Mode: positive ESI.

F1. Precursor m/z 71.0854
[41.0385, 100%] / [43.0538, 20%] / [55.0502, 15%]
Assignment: The ion is C5H11+. May be an in-source fragment. Observed at 1422 s.
Assigned peaks: 41.0385 C3H5+; 43.0538 C3H7+

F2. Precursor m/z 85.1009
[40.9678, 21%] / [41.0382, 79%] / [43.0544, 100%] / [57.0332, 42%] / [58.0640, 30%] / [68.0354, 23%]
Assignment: Best ion formula, uncertain: C6H13+. The call may need more than this one scan. Observed at 1427 s.
Assigned peaks: 41.0382 C3H5+; 43.0544 C3H7+

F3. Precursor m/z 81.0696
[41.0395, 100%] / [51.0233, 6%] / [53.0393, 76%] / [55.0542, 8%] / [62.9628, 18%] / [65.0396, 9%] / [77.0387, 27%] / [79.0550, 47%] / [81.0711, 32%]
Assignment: Best ion formula, uncertain: C6H9+. May be an in-source fragment. Observed at 1432 s.
Assigned peaks: 41.0395 C3H5+; 51.0233 C4H3+; 53.0393 C4H5+; 55.0542 C4H7+; 65.0396 C5H5+

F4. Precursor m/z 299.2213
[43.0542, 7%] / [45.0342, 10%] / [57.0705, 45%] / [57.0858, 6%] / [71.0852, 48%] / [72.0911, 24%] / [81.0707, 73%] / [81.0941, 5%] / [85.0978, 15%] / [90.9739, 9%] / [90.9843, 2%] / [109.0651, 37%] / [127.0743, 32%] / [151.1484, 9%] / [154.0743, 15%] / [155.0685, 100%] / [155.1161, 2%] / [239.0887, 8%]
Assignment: Best ion formula, uncertain: C17H31O4+. This ion alone may not settle the call. Observed at 1444 s.
Assigned peaks: 43.0542 C3H7+; 45.0342 C2H5O+; 57.0705 C4H9+; 71.0852 C5H11+; 81.0707 C6H9+; 109.0651 C7H9O+; 151.1484 C11H19+

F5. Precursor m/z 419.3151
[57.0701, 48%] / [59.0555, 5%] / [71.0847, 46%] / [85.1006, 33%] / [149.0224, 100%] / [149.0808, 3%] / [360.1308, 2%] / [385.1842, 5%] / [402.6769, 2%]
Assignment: Formula candidates: C26H43O4+, score 0.85. Top candidate: [M+H]+ of C26H42O4. If C26H43O4+: fragments: 149.0224 C8H5O3+, 85.1006 C6H13+, 71.0847 C5H11+, 57.0701 C4H9+. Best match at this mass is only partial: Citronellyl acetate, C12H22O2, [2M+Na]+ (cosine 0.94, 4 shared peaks). Observed at 1450 s.

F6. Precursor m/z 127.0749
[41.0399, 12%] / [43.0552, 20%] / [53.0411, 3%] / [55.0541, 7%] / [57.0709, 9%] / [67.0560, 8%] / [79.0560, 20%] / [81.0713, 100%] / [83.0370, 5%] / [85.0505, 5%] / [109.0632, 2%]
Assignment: Best ion formula, uncertain: C7H11O2+. The call may need more than this one scan. Observed at 1452 s.

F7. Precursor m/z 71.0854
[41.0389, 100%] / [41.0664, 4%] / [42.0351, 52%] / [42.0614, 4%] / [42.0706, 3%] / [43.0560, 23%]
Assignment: The ion is C5H11+. A better scan would help confirm this. Observed at 1454 s.
Assigned peaks: 41.0389 C3H5+

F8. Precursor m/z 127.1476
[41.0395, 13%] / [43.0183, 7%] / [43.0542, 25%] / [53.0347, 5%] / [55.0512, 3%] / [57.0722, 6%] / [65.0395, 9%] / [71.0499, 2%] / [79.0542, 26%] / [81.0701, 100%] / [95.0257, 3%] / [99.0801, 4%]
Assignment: The ion is C9H19+. Much of the strong signal is not assigned to this ion. Observed at 1454 s.

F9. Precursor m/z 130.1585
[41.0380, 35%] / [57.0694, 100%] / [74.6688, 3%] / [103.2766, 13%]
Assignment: The ion is C8H20N+. Likely class: Organonitrogen compounds. Observed at 1466 s.
Assigned peaks: 41.0380 C3H5+; 57.0694 C4H9+

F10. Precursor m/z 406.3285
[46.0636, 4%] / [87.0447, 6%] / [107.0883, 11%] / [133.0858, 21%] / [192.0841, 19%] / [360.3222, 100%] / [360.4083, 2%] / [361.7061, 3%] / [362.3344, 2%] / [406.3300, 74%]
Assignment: Losses from the precursor: CH2O2 to 360.3222. Low-mass fragments fit 87.0447 C4H7O2+. Formula candidates: C20H44N3O5+, score 0.19. Observed at 1474 s.

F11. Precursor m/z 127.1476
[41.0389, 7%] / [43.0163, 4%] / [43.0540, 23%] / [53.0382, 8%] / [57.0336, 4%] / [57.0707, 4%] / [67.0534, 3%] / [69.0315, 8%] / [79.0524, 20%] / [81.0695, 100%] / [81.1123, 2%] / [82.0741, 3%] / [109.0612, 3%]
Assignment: The ion is C9H19+. Much of the strong signal is not assigned to this ion. Observed at 1488 s.

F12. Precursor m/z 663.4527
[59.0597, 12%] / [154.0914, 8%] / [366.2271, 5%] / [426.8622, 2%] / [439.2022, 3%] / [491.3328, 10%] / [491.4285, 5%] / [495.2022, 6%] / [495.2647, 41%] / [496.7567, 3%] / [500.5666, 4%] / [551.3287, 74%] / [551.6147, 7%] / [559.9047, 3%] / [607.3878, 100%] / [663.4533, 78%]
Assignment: [M+H]+ of C42H63O4P, probably Tris(2,4-di-tert-butylphenyl)phosphate, CC(C)(C)c1ccc(OP(=O)(Oc2ccc(C(C)(C)C)cc2C(C)(C)C)Oc2ccc(C(C)(C)C)cc2C(C)(C)C)c(C(C)(C)C)c1. Likely class: Organic phosphoric acids and derivatives. Observed at 1489 s.
Structure candidates for C42H63O4P [M+H]+, most likely first: Tris(2,4-di-tert-butylphenyl)phosphate, CC(C)(C)c1ccc(OP(=O)(Oc2ccc(C(C)(C)C)cc2C(C)(C)C)Oc2ccc(C(C)(C)C)cc2C(C)(C)C)c(C(C)(C)C)c1: 0.75; not listed: 0.25
Assigned peaks: 491.4285 C35H55O+; 495.2647 C30H40O4P+; 551.3287 C34H48O4P+; 607.3878 C38H56O4P+; 663.4533 C42H64O4P+ (precursor)

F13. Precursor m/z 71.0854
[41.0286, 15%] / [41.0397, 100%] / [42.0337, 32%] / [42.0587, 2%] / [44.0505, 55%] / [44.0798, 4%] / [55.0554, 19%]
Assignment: The ion is C5H11+. A better scan would help confirm this. Observed at 1491 s.
Assigned peaks: 41.0397 C3H5+; 55.0554 C4H7+

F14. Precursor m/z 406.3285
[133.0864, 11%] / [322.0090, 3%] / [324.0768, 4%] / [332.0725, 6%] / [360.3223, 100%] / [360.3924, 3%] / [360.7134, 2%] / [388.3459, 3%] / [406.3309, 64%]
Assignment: Best ion formula, uncertain: C23H45NNaO3+. Observed at 1505 s.
Assigned peaks: 360.3223 C22H43NNaO+; 406.3309 C23H45NNaO3+ (precursor)

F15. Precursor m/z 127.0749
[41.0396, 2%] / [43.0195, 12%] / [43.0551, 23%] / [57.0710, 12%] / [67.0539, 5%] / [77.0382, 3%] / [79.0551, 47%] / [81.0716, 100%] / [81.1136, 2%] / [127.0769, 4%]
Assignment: Likely formula C7H10O2 ([M+H]+, ion C7H11O2+). Observed at 1526 s.

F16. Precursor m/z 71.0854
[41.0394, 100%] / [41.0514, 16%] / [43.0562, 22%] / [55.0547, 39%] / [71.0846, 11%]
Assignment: Best ion formula, uncertain: C5H11+. May be an in-source fragment. Observed at 1531 s.
Assigned peaks: 41.0394 C3H5+; 55.0547 C4H7+; 71.0846 C5H11+ (precursor)

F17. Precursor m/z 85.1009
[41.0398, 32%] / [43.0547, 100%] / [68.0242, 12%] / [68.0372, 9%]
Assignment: The ion is C6H13+. A better scan would help confirm this. Observed at 1538 s.
Assigned peaks: 43.0547 C3H7+

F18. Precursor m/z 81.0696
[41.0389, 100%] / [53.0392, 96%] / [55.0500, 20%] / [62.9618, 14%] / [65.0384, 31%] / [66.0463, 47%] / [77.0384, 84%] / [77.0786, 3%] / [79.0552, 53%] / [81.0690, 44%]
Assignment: Best ion formula, uncertain: C6H9+. May be an in-source fragment. Observed at 1543 s.
Assigned peaks: 41.0389 C3H5+; 53.0392 C4H5+; 65.0384 C5H5+; 81.0690 C6H9+ (precursor)

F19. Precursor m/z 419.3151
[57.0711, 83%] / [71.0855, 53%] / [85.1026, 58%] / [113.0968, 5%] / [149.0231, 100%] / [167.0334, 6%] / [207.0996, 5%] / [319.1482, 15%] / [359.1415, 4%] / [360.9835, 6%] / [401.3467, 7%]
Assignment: Low-mass fragments fit 113.0968 C7H13O+, 71.0855 C5H11+, 57.0711 C4H9+. Observed at 1548 s.

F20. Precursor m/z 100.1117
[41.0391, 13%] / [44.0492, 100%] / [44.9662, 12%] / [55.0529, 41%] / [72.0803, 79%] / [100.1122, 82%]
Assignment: Likely formula C6H13N ([M+H]+, ion C6H14N+). Observed at 1553 s.
Assigned peaks: 41.0391 C3H5+; 44.0492 C2H6N+; 72.0803 C4H10N+; 100.1122 C6H14N+ (precursor)

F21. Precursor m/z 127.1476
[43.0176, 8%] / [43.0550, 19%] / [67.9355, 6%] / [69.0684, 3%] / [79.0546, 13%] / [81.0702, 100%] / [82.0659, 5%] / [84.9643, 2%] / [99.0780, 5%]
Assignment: Best ion formula, uncertain: C9H19+. The call may need more than this one scan. Much of the strong signal is not assigned to this ion. Observed at 1560 s.

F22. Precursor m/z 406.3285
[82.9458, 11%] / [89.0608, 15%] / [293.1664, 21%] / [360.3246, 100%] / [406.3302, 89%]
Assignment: Losses from the precursor: CH2O2 to 360.3246. Low-mass fragments fit 89.0608 C4H9O2+. Formula candidates: C25H44NO3+, score 0.46; C20H44N3O5+, score 0.11. Observed at 1576 s.

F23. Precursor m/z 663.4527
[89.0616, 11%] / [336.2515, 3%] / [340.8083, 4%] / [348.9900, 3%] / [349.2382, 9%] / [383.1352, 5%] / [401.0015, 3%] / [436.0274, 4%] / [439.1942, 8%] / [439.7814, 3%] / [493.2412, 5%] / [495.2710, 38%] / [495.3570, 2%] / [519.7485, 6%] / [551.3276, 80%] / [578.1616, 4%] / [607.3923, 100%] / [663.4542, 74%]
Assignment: Best ion formula, uncertain: C42H64O4P+. The call may need more than this one scan. Observed at 1579 s.
Structure candidates for C42H63O4P [M+H]+, most likely first: Tris(2,4-di-tert-butylphenyl)phosphate, CC(C)(C)c1ccc(OP(=O)(Oc2ccc(C(C)(C)C)cc2C(C)(C)C)Oc2ccc(C(C)(C)C)cc2C(C)(C)C)c(C(C)(C)C)c1: 0.28; not listed: 0.72
Assigned peaks: 551.3276 C34H48O4P+; 607.3923 C38H56O4P+; 663.4542 C42H64O4P+ (precursor)

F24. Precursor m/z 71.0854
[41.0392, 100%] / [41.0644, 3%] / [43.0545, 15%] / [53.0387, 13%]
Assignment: The ion is C5H11+. Observed at 1585 s.
Assigned peaks: 41.0392 C3H5+; 43.0545 C3H7+

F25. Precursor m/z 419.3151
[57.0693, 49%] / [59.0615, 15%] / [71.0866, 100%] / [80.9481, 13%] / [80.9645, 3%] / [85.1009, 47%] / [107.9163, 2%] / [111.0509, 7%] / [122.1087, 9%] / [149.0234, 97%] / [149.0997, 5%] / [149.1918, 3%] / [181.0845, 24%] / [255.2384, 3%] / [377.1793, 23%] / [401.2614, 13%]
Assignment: Formula candidates: C26H43O4+, score 0.71. Top candidate: [M+H]+ of C26H42O4. If C26H43O4+: main product ions: 149.0234 C8H5O3+, 85.1009 C6H13+, 71.0866 C5H11+, 57.0693 C4H9+. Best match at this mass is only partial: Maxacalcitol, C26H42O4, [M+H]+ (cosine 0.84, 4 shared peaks). Observed at 1589 s.

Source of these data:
Species: Homo sapiens
MS platform: 6545 Q-TOF LC/MS
Sample: blank or medium control
Study: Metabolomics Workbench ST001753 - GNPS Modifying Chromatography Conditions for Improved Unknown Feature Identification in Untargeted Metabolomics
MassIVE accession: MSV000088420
